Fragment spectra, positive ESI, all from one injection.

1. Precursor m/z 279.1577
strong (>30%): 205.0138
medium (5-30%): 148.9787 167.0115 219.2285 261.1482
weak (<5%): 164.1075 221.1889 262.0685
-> Mass differences fit H2O to 261.1482. Composition C16H23O4+; not identified further. This scan alone may not settle the call. Much of the strong signal is not assigned to this ion. tR 31.1 min.

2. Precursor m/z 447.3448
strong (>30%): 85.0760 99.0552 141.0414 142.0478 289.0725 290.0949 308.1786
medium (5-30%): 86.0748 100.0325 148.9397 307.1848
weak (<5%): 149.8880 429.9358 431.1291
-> Tentative composition C28H47O4+. This scan alone may not settle the call. Much of the strong signal is not assigned to this ion. tR 31.1 min.

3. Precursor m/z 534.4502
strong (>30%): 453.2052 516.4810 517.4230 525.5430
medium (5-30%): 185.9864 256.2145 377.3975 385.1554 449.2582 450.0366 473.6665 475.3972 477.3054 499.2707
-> Tentative composition C33H60NO4+. This scan alone may not settle the call. Much of the strong signal is not assigned to this ion. tR 31.4 min.

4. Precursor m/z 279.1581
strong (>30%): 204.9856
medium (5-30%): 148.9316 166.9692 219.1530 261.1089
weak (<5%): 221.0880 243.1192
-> Composition C16H23O4+; not identified further. This scan alone may not settle the call. Much of the strong signal is not assigned to this ion. tR 31.4 min.

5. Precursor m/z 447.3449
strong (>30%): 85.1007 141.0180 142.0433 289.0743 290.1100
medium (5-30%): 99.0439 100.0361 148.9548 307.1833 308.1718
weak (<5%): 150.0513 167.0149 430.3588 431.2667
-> Tentative composition C28H47O4+. This scan alone may not settle the call. Much of the strong signal is not assigned to this ion. tR 31.5 min.

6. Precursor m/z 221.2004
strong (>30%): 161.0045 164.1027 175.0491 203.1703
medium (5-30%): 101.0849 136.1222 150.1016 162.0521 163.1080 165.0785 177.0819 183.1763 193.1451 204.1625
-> No confident formula. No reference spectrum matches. tR 31.5 min.

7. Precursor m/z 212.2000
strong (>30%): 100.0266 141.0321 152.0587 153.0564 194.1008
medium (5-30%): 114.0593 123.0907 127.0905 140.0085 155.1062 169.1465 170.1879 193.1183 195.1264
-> Tentative composition C13H26NO+. This scan alone may not settle the call. Much of the strong signal is not assigned to this ion. tR 31.6 min.

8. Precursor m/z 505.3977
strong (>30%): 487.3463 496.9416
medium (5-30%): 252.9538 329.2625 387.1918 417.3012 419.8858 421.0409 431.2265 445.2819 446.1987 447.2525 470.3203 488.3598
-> Tentative composition C30H53N2O4+. This scan alone may not settle the call. Much of the strong signal is not assigned to this ion. tR 31.7 min.

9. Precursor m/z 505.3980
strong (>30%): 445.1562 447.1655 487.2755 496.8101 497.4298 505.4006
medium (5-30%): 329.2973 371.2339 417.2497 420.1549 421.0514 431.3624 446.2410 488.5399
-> Tentative composition C30H53N2O4+. This scan alone may not settle the call. Much of the strong signal is not assigned to this ion. tR 31.9 min.

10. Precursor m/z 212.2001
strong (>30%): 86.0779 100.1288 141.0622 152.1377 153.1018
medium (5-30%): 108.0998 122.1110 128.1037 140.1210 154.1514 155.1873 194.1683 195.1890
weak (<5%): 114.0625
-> Tentative composition C13H26NO+. This scan alone may not settle the call. Much of the strong signal is not assigned to this ion. tR 31.9 min.

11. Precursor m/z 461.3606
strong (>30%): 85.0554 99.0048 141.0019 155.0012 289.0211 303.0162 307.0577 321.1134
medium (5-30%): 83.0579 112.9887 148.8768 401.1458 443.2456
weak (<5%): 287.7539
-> Tentative composition C29H49O4+. This ion alone may not settle the call. Much of the strong signal is not assigned to this ion. tR 31.9 min.

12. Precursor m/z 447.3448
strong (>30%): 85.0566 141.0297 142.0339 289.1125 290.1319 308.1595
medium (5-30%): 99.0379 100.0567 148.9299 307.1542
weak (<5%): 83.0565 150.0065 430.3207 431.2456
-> Tentative composition C28H47O4+. This scan alone may not settle the call. Much of the strong signal is not assigned to this ion. tR 32.1 min.

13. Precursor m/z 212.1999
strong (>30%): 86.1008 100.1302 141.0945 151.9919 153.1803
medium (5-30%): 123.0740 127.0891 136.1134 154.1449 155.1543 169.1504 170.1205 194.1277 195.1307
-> Tentative composition C13H26NO+. Much of the strong signal is not assigned to this ion. tR 32.3 min.

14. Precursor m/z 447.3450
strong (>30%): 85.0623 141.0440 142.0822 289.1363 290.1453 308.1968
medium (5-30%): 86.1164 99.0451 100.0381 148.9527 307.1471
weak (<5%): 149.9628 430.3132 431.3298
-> Tentative composition C28H47O4+. This scan alone may not settle the call. Much of the strong signal is not assigned to this ion. tR 32.3 min.

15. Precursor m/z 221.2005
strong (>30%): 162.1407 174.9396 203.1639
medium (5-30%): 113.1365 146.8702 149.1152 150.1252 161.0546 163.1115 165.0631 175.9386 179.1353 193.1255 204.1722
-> No confident formula. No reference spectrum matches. tR 32.3 min.

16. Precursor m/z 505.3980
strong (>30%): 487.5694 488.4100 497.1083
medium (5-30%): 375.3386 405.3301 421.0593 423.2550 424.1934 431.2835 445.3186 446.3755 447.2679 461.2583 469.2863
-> Tentative composition C30H53N2O4+. This scan alone may not settle the call. tR 32.4 min.

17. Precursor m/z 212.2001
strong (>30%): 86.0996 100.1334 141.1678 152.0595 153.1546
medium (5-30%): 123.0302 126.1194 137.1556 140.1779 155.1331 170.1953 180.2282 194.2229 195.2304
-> Tentative composition C13H26NO+. This scan alone may not settle the call. Much of the strong signal is not assigned to this ion. tR 32.5 min.

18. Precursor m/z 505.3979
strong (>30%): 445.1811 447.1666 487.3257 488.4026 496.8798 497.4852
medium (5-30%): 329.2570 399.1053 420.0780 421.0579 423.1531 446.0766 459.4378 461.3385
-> Tentative composition C30H53N2O4+. This scan alone may not settle the call. Much of the strong signal is not assigned to this ion. tR 32.8 min.

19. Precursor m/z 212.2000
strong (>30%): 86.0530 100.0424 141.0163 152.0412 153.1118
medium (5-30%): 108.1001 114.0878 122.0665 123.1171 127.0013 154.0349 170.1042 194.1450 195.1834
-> Tentative composition C13H26NO+. This scan alone may not settle the call. Much of the strong signal is not assigned to this ion. tR 32.8 min.

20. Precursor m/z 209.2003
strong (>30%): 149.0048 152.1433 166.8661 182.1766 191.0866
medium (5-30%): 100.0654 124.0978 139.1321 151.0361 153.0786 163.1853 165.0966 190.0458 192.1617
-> Tentative composition C13H25N2+. Much of the strong signal is not assigned to this ion. tR 32.9 min.

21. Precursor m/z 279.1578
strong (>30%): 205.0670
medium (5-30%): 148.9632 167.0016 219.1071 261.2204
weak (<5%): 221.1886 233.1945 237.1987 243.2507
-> Composition C16H23O4+; not identified further. This scan alone may not settle the call. Much of the strong signal is not assigned to this ion. tR 33.0 min.

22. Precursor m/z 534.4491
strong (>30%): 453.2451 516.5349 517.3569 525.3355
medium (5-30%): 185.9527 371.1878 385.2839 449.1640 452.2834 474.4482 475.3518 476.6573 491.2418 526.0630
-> Tentative composition C33H60NO4+. Much of the strong signal is not assigned to this ion. tR 33.0 min.

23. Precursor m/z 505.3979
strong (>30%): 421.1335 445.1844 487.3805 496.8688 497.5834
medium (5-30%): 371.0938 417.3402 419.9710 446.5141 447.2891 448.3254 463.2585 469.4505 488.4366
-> Tentative composition C30H53N2O4+. This scan alone may not settle the call. Much of the strong signal is not assigned to this ion. tR 33.1 min.

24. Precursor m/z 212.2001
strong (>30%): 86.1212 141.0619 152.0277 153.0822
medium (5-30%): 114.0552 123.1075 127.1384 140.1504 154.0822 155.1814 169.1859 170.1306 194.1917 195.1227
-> Tentative composition C13H26NO+. This scan alone may not settle the call. Much of the strong signal is not assigned to this ion. tR 33.1 min.

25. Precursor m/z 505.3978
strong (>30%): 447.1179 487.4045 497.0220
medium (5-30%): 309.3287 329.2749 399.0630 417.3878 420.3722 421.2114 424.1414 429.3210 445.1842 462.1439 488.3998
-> Tentative composition C30H53N2O4+. This scan alone may not settle the call. Much of the strong signal is not assigned to this ion. tR 33.3 min.

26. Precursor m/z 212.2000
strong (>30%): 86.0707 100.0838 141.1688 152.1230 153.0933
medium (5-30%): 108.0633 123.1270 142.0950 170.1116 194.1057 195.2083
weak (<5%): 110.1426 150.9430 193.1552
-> Tentative composition C13H26NO+. This scan alone may not settle the call. Much of the strong signal is not assigned to this ion. tR 33.3 min.

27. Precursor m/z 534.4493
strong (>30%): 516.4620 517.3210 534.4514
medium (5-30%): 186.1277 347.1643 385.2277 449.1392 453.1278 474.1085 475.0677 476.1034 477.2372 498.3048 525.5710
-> Tentative composition C33H60NO4+. This scan alone may not settle the call. Much of the strong signal is not assigned to this ion. tR 33.5 min.

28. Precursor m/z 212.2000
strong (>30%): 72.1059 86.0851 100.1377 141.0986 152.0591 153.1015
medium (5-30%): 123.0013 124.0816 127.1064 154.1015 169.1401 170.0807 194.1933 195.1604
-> Tentative composition C13H26NO+. This scan alone may not settle the call. Much of the strong signal is not assigned to this ion. tR 33.6 min.

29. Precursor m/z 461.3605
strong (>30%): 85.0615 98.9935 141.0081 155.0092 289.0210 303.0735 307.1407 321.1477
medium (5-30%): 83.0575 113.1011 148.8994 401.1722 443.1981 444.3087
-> Tentative composition C29H49O4+. This ion alone may not settle the call. Much of the strong signal is not assigned to this ion. tR 33.7 min.

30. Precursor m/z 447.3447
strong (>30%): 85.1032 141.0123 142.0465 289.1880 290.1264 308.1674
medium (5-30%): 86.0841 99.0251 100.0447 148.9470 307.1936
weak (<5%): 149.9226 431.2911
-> Tentative composition C28H47O4+. This scan alone may not settle the call. Much of the strong signal is not assigned to this ion. tR 33.7 min.

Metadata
Source: Homo sapiens
Mass spectrometer: LTQ Velos ETD
Clinical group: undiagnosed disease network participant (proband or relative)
Material: blood plasma
Method: LC-MS/MS lipidomics positive mode
Title: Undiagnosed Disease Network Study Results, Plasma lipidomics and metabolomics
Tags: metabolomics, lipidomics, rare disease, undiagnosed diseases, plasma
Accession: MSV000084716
